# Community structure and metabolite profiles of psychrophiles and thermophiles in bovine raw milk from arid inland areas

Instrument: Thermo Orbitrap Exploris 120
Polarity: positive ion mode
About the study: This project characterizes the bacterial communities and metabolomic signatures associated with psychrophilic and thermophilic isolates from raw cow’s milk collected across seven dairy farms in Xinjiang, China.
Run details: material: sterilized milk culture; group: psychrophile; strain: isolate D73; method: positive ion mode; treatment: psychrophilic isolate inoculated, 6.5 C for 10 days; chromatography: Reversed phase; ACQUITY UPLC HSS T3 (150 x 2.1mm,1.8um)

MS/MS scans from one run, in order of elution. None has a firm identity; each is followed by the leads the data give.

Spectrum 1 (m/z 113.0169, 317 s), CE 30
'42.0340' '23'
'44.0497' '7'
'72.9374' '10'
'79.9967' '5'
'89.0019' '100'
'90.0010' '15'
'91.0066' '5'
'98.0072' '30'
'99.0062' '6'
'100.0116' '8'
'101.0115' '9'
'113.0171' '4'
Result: No confident match or formula.

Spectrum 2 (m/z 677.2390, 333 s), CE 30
'88.0785' '10'
'137.0237' '27' C7H5O3+
'148.0061' '10'
'189.0193' '11'
'203.0708' '100' C12H11O3+
'206.9010' '9'
'255.0658' '19' C15H11O4+
'268.7205' '9'
'269.1193' '13'
'288.2973' '9'
'337.1093' '16'
'365.1027' '47' C21H17O6+
'366.1028' '13'
'483.1456' '13' C29H23O7+
Result: Likely formula C40H36O10 ([M+H]+, ion C40H37O10+).
Possible structures for C40H36O10 [M+H]+ (probability): CC1=CC(c2ccc(O)c(C3Oc4cc(O)ccc4C(=O)C3O)c2)C(C(=O)c2ccc3c(c2O)C=CC(C)(C)O3)C(c2ccc(O)cc2O)C1 (0.09); CC1=CC(c2c(O)ccc(C(=O)C=Cc3ccc(O)cc3O)c2O)C(C(=O)c2ccc3c(c2O)C=CC(C)(C)O3)C(c2ccc(O)cc2O)C1 (0.07); other (0.84)

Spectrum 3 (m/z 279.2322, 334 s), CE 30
'57.0701' '13' C4H9+
'67.0545' '26' C5H7+
'71.0141' '11'
'81.0700' '25' C6H9+
'85.1013' '31' C6H13+
'93.0705' '16' C7H9+
'95.0857' '30' C7H11+
'109.1020' '16' C8H13+
'113.0967' '25' C7H13O+
'123.1177' '14' C9H15+
'149.0238' '100'
'177.0960' '12'
'219.0574' '14'
Result: Composition C18H31O2+; not identified further. May be an in-source fragment. The spectrum may be mixed.

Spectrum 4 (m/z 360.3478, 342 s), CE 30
'88.0758' '4' C4H10NO+
'102.0915' '4' C5H12NO+
'298.3109' '48' C19H40NO+
'299.3142' '6'
'324.3071' '2'
'342.3378' '4' C21H44NO2+
'360.3480' '100' precursor
Result: Likely formula C21H45NO3 ([M+H]+, ion C21H46NO3+).
Possible structures for C21H45NO3 [M+H]+ (probability): CCCCCCCCCCCCCCCN(CCO)CCOCCO (in silico) (0.21); other (0.79)

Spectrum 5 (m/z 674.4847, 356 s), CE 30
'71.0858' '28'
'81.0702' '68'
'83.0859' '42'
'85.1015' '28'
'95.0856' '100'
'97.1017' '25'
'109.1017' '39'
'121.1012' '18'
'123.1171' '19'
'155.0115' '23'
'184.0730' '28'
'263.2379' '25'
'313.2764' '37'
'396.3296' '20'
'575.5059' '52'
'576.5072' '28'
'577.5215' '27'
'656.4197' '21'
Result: Probably PA 34:2, C37H69O8P, as [M+H]+. What was isolated is the M+1 isotope of that ion.

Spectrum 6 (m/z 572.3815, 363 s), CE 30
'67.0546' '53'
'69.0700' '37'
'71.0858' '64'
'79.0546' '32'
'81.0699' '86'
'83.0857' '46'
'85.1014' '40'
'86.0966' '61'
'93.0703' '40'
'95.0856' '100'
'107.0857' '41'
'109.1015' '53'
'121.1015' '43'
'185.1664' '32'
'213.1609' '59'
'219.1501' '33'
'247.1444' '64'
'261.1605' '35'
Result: Low-mass fragments fit 121.1015 C9H13+, 109.1015 C8H13+, 107.0857 C8H11+, 95.0856 C7H11+, 93.0703 C7H9+, 86.0966 C5H12N+, 85.1014 C6H13+, 83.0857 C6H11+, 81.0699 C6H9+, 79.0546 C6H7+, 71.0858 C5H11+, 69.0700 C5H9+, 67.0546 C5H7+. Commonly read as 86.0966 (leucine or isoleucine immonium), though other structures fit.

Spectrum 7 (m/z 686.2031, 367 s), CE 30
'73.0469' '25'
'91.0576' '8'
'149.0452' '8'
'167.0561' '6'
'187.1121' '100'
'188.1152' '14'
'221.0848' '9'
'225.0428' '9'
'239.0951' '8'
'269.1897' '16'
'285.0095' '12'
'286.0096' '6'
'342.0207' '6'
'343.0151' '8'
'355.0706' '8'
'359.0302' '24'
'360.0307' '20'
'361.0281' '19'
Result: Reads as siloxane background ion. The spectrum may be mixed.

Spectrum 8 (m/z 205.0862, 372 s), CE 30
'135.0812' '8' C9H11O+
'149.0235' '100' C8H5O3+
'167.0339' '40'
'205.0862' '44' precursor
Result: Composition C12H13O3+; not identified further.
Possible structures for C12H14O4 [M+H-H2O]+ (probability): Diethyl phthalate, CCOC(=O)c1ccccc1C(=O)OCC (0.30); other (0.70)

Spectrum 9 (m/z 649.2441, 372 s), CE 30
'149.0237' '17' C8H5O3+
'167.0344' '11' C8H7O4+
'203.0708' '5' C12H11O3+
'205.0864' '100' C12H13O3+
'206.0899' '7'
'215.0701' '5' C13H11O3+
'267.0649' '9' C16H11O4+
'271.1335' '12' C17H19O3+
'399.0850' '5'
Result: Likely formula C39H36O9 ([M+H]+, ion C39H37O9+).
Possible structures for C39H36O9 [M+H]+ (probability): sorocenol H, CC(C)=CCc1c(O)ccc(C(=O)C2C(c3c(O)cc(-c4cc5ccc(O)cc5o4)cc3O)C=C(C)CC2c2ccc(O)cc2O)c1O (0.46); CC(C)=CCc1c(O)ccc(C(=O)C2C(c3cc4cc(-c5cc(O)cc(O)c5)oc4cc3O)C=C(C)CC2c2ccc(O)cc2O)c1O (0.06); CC(C)=CCc1c(O)ccc(C(=O)C2C(c3cc(O)cc4oc(-c5ccc(O)cc5O)cc34)C=C(C)CC2c2ccc(O)cc2O)c1O (0.04); other (0.44)

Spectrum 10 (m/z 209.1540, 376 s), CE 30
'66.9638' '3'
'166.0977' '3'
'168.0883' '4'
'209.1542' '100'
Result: Best ion formula, uncertain: C13H21O2+.

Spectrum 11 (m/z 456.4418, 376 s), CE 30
'364.3949' '21' C25H50N+
'396.4206' '100' C26H54NO+
'397.4236' '23'
Result: Likely formula C28H57NO3 ([M+H]+, ion C28H58NO3+).

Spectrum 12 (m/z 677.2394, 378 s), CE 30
'86.0966' '5'
'136.0625' '4'
'137.0235' '25' C7H5O3+
'177.0912' '6' C11H13O2+
'189.0193' '5'
'203.0706' '100' C12H11O3+
'204.0746' '7'
'255.0654' '7' C15H11O4+
'269.1176' '10' C17H17O3+
'365.1027' '44' C21H17O6+
'366.1060' '6'
'465.1337' '6' C29H21O6+
'483.1426' '7'
Result: Likely formula C40H36O10 ([M+H]+, ion C40H37O10+).
Possible structures for C40H36O10 [M+H]+ (probability): CC1=CC(c2ccc(O)c(C3Oc4cc(O)ccc4C(=O)C3O)c2)C(C(=O)c2ccc3c(c2O)C=CC(C)(C)O3)C(c2ccc(O)cc2O)C1 (0.09); CC1=CC(c2c(O)ccc(C(=O)C=Cc3ccc(O)cc3O)c2O)C(C(=O)c2ccc3c(c2O)C=CC(C)(C)O3)C(c2ccc(O)cc2O)C1 (0.07); other (0.84)

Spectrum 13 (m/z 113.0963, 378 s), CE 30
'42.0341' '12'
'43.0180' '100' C2H3O+
'44.0496' '9'
'89.0019' '28'
'90.0009' '9'
'95.0857' '67' C7H11+
'98.0075' '7'
'99.0065' '4'
'113.0963' '69' precursor
Result: Likely formula C7H12O ([M+H]+, ion C7H13O+). This spectrum alone may not be enough to confirm it.
Possible structures for C7H12O [M+H]+ (probability): 2-methylcyclohexanone, CC1CCCCC1=O (0.39); 5-Methyl-5-hexen-2-one, C=C(C)CCC(C)=O (0.09); 5-Hepten-2-one, CC=CCCC(C)=O (0.05); other (0.47)

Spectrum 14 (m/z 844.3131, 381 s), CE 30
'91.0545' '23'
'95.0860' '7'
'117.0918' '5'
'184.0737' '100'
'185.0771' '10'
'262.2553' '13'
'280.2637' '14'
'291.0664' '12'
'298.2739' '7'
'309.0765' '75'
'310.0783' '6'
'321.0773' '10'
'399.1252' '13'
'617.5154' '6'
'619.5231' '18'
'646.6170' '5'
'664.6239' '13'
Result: Low-mass fragments fit 95.0860 C7H11+, 91.0545 C7H7+. Commonly read as 91.0545 (benzyl or tropylium), though other structures fit.

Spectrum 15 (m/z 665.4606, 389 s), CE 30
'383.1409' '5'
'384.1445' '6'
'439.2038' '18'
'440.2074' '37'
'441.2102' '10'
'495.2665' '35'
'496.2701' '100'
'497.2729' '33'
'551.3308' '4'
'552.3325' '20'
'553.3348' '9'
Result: Best ion formula, uncertain: C42H64O4P+. What was isolated is the M+2 isotope of that ion.

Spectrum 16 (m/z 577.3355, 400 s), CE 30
'67.0544' '56' C5H7+
'69.0701' '49' C5H9+
'71.0857' '60' C5H11+
'81.0700' '80' C6H9+
'83.0857' '61' C6H11+
'85.1013' '45' C6H13+
'93.0701' '14' C7H9+
'95.0857' '100' C7H11+
'97.1014' '38' C7H13+
'107.0857' '13' C8H11+
'109.1014' '61' C8H13+
'111.1169' '12' C8H15+
'121.1013' '24' C9H13+
'123.1169' '23' C9H15+
'135.1172' '19' C10H15+
'405.2257' '72' C21H34NaO6+
'406.2290' '12'
'577.3340' '48' precursor
Result: Best ion formula, uncertain: C30H50NaO9+. The spectrum may be mixed.

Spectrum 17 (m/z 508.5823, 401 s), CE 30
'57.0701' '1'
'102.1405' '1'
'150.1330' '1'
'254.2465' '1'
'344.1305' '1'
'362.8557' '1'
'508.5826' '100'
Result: Best ion formula, uncertain: C35H74N+. This scan alone may not settle the call.

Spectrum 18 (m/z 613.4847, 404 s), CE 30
'67.0544' '50' C5H7+
'73.0470' '41'
'81.0700' '89' C6H9+
'89.0596' '33'
'91.0579' '38'
'93.0703' '32' C7H9+
'95.0858' '67' C7H11+
'107.0856' '31' C8H11+
'109.1016' '32' C8H13+
'121.1015' '34' C9H13+
'123.1168' '46' C9H15+
'299.0622' '35'
'311.2948' '49' C20H39O2+
'356.0706' '44'
'357.0681' '48'
'358.0705' '39'
'368.3532' '100'
'369.3564' '66'
Result: Best ion formula, uncertain: C39H65O5+. The spectrum may be mixed.

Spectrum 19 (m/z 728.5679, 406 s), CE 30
'81.0701' '7' C6H9+
'95.0859' '6' C7H11+
'96.0810' '9' C6H10N+
'97.1017' '5' C7H13+
'121.1018' '4' C9H13+
'147.1171' '4' C11H15+
'259.2433' '11' C19H31+
'272.2589' '13' C16H34NO2+
'276.2691' '100' C19H34N+
'277.2730' '12'
'294.2779' '9'
'335.1684' '14'
'336.1706' '14'
'337.1823' '7'
'338.3075' '4'
'471.1609' '4'
'473.1758' '5'
Result: Probably HexCer 35:2;O3, C41H77NO9, as [M+H]+.

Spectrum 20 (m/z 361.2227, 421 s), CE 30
'88.0217' '4'
'116.0530' '23'
'129.0184' '100' C5H5O4+
'139.0028' '5'
'157.0133' '6' C6H5O5+
'185.0812' '30' C9H13O4+
'231.9711' '4'
Result: Likely Tributyl citrate, CCCCOC(=O)CC(O)(CC(=O)OCCCC)C(=O)OCCCC (C18H32O7, [M+H]+).
Possible structures for C18H32O7 [M+H]+ (probability): Tributyl citrate, CCCCOC(=O)CC(O)(CC(=O)OCCCC)C(=O)OCCCC (0.80); tris(2-methylpropyl) 2-hydroxypropane-1,2,3-tricarboxylate, CC(C)COC(=O)CC(O)(CC(=O)OCC(C)C)C(=O)OCC(C)C (0.05); other (0.15)

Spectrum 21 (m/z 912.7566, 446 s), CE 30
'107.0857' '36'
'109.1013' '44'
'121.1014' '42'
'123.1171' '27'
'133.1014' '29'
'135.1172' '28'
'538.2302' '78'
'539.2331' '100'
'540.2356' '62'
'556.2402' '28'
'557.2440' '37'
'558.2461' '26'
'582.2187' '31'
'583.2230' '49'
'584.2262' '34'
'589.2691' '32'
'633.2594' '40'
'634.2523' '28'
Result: Composition C57H100NO7+; not identified further. What was isolated is the M+2 isotope of that ion.

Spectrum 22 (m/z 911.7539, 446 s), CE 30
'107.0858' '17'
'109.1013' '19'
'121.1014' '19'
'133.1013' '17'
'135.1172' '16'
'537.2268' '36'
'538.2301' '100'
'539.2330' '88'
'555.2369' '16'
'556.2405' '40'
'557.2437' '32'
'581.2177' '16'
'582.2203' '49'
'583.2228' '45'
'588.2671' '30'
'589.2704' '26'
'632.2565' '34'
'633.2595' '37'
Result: Composition C57H100NO7+; not identified further. What was isolated is the M+1 isotope of that ion.

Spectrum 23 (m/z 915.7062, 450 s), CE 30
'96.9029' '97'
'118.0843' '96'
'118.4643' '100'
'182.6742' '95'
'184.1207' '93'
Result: Best ion formula, uncertain: C57H96NaO7+. This scan alone may not settle the call. Some main peaks are unassigned, so the spectrum may be mixed.

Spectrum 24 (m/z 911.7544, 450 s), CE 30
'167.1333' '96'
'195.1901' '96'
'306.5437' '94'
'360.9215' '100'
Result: Best ion formula, uncertain: C57H100NO7+. What was isolated is the M+1 isotope of that ion.

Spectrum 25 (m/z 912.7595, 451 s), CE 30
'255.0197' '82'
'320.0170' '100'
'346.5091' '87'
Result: Best ion formula, uncertain: C57H100NO7+. What was isolated is the M+2 isotope of that ion.
